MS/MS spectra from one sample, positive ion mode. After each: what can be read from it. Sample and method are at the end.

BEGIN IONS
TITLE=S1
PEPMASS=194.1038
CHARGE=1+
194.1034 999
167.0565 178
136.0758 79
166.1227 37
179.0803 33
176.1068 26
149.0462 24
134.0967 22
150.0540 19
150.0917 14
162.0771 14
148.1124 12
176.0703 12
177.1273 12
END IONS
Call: Ion formula probably C8H12N5O+. Elutes at 196 s.

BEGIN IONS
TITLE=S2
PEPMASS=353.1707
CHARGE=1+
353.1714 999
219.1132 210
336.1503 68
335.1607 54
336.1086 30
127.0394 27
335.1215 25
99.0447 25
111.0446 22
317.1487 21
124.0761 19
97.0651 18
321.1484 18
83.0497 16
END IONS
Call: Ion formula probably C17H25N2O6+. Elutes at 189 s.
Annotated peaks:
- m/z 83.0497 C5H7O+
- m/z 97.0651 C6H9O+
- m/z 99.0447 C5H7O2+
- m/z 111.0446 C6H7O2+
- m/z 124.0761 C7H10NO+
- m/z 127.0394 C6H7O3+
- m/z 219.1132 C12H15N2O2+
- m/z 335.1607 C17H23N2O5+
- m/z 353.1714 C17H25N2O6+ (precursor)
Ranked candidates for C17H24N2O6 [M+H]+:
- COC(=O)CCN(CCOC(C)=O)c1cc(NC(C)=O)ccc1OC 0.13
- CCn1c(=O)c(=O)n(CC(O)C(O)C(O)CO)c2cc(C)c(C)cc21 0.05
- not listed 0.82

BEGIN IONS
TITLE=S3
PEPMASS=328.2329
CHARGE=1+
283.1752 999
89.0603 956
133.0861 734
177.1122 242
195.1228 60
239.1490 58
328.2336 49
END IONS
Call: Tentatively CCOCCOCCOCCOCCOCCOCCO (C14H30O7, [M+NH4]+). Elutes at 174 s.
Annotated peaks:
- m/z 89.0603 C4H9O2+
- m/z 177.1122 C8H17O4+
- m/z 195.1228 C8H19O5+
- m/z 239.1490 C10H23O6+
- m/z 283.1752 C12H27O7+
- m/z 328.2336 C14H34NO7+ (precursor)
Ranked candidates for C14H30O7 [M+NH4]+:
- CCOCCOCCOCCOCCOCCOCCO 0.63
- not listed 0.37

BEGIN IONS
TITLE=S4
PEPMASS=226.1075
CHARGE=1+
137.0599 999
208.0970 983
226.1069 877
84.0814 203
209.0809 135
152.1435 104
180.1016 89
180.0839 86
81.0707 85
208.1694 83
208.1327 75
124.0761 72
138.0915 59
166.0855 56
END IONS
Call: C11H16NO4+; most likely C11H15NO4 as [M+H]+. No structure assigned. Elutes at 187 s.
Annotated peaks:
- m/z 81.0707 C6H9+
- m/z 84.0814 C5H10N+
- m/z 124.0761 C7H10NO+
- m/z 137.0599 C8H9O2+
- m/z 138.0915 C8H12NO+
- m/z 180.1016 C10H14NO2+
- m/z 208.0970 C11H14NO3+
- m/z 209.0809 C11H13O4+
- m/z 226.1069 C11H16NO4+ (precursor)

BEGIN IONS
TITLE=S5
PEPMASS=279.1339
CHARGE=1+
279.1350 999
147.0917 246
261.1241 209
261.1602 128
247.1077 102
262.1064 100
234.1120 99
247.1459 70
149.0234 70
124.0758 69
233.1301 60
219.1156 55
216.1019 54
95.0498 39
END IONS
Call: C14H19N2O4+; most likely C14H18N2O4 as [M+H]+. No structure assigned. Elutes at 176 s.
Annotated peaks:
- m/z 95.0498 C6H7O+
- m/z 124.0758 C7H10NO+
- m/z 147.0917 C9H11N2+
- m/z 149.0234 C8H5O3+
- m/z 216.1019 C13H14NO2+
- m/z 233.1301 C13H17N2O2+
- m/z 247.1077 C13H15N2O3+
- m/z 261.1241 C14H17N2O3+
- m/z 279.1350 C14H19N2O4+ (precursor)

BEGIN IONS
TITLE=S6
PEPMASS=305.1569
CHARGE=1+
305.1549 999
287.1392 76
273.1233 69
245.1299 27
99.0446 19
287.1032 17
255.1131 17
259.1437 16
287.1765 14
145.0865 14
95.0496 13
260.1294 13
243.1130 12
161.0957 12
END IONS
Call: By mass alone: 99.0446 C5H7O2+, 95.0496 C6H7O+. Elutes at 178 s.

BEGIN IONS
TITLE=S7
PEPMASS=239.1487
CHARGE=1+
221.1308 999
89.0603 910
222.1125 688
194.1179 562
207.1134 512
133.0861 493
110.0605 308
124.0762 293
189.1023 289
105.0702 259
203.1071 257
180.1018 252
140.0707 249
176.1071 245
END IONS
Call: By mass alone: 140.0707 C7H10NO2+, 110.0605 C6H8NO+, 89.0603 C4H9O2+. Elutes at 177 s.

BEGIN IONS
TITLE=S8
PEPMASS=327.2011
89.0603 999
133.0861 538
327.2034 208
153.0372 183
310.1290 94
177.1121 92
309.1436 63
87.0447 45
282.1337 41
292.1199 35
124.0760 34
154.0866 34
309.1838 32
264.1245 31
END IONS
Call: [M+H]+ of C14H30O8, probably heptaethylene glycol, OCCOCCOCCOCCOCCOCCOCCO. A better scan would help confirm this. Elutes at 173 s.
Annotated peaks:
- m/z 87.0447 C4H7O2+
- m/z 89.0603 C4H9O2+ from *CCOCCO
- m/z 177.1121 C8H17O4+ from *CCOCCOCCOCCO
- m/z 327.2034 C14H31O8+ (precursor)
Ranked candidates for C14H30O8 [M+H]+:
- heptaethylene glycol, OCCOCCOCCOCCOCCOCCOCCO 0.86
- not listed 0.14

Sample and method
Source given for the study: environmental samples
Instrument: Q Exactive
This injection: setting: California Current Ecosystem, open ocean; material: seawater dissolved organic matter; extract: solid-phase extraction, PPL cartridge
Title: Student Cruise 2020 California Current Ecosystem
